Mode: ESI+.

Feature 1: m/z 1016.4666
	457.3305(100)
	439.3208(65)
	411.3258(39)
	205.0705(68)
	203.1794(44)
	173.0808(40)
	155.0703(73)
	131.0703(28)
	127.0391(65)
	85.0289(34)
Fragments with one fitting formula: 127.0391 C6H7O3+, 85.0289 C4H5O2+. No confident formula. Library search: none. RT = 6.1 min

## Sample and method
Sample origin: Symphyotrichum dumosum
Instrument: Orbitrap Fusion
Run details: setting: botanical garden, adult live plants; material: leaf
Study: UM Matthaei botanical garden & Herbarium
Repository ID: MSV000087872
